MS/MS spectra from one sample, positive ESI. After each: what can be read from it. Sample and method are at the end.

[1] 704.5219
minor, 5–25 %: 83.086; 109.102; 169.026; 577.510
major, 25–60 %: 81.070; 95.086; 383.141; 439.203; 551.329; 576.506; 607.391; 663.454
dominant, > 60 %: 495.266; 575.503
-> The ion is C38H75NO8P+. Some main peaks are unassigned, so the spectrum may be mixed. Observed at 356 s.

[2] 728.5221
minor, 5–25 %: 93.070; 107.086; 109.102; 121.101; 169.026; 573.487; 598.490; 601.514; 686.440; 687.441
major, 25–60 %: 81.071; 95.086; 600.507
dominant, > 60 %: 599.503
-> Best ion formula, uncertain: C40H75NO8P+. Confidence 0.85. Observed at 363 s.
Annotated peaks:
- 169.026 = C4H10O5P+
- 121.101 = C9H13+
- 109.102 = C8H13+
- 107.086 = C8H11+
- 95.086 = C7H11+
- 93.070 = C7H9+
- 81.071 = C6H9+

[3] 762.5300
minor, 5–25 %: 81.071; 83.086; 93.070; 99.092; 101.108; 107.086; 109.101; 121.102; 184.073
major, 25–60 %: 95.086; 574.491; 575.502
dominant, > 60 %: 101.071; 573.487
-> Best ion formula, uncertain: C40H77NO10P+. Confidence 0.70. Observed at 356 s.
Annotated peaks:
- 573.487 = C37H65O4+
- 184.073 = C5H15NO4P+
- 121.102 = C9H13+
- 109.101 = C8H13+
- 107.086 = C8H11+
- 95.086 = C7H11+
- 93.070 = C7H9+
- 83.086 = C6H11+
- 81.071 = C6H9+

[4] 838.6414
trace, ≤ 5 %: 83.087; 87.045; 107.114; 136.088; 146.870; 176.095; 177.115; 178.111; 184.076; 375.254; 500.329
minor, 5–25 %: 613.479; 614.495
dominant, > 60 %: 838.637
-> Best ion formula, uncertain: C46H89NNaO10+. This ion alone may not settle the call. Observed at 358 s.

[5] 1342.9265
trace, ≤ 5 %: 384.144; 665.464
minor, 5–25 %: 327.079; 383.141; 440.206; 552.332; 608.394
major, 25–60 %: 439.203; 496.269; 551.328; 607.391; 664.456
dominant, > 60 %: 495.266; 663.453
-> Best ion formula, uncertain: C84H130NO8P2+. This ion alone may not settle the call. Some main peaks are unassigned, so the spectrum may be mixed. Observed at 357 s.

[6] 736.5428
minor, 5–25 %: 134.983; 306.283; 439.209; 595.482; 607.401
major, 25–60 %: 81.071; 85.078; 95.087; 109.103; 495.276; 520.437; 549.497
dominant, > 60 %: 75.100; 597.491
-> Unassigned. Observed at 363 s.

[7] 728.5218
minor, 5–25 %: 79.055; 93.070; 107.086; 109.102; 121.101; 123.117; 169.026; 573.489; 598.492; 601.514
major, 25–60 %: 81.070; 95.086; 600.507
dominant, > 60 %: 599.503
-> Best ion formula, uncertain: C40H75NO8P+. Confidence 0.85. Observed at 356 s.
Annotated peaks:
- 573.489 = C37H65O4+
- 169.026 = C4H10O5P+
- 123.117 = C9H15+
- 121.101 = C9H13+
- 109.102 = C8H13+
- 107.086 = C8H11+
- 95.086 = C7H11+
- 93.070 = C7H9+
- 81.070 = C6H9+
- 79.055 = C6H7+

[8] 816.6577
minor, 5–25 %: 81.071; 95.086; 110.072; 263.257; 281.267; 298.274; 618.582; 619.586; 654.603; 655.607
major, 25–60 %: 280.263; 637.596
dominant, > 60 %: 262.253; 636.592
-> Likely formula C46H89NO10 ([M+H]+, ion C46H90NO10+). Confidence 0.85. Observed at 361 s.
Annotated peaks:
- 655.607 = C44H79O3+
- 654.603 = C40H80NO5+
- 637.596 = C44H77O2+
- 636.592 = C40H78NO4+
- 619.586 = C44H75O+
- 618.582 = C40H76NO3+
- 280.263 = C18H34NO+
- 262.253 = C18H32N+
- 95.086 = C7H11+
- 81.071 = C6H9+

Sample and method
MS platform: Q-Exactive
Run type: blank
Method: Q-Exactive LC-MS/MS
Project: 3D-Maize I
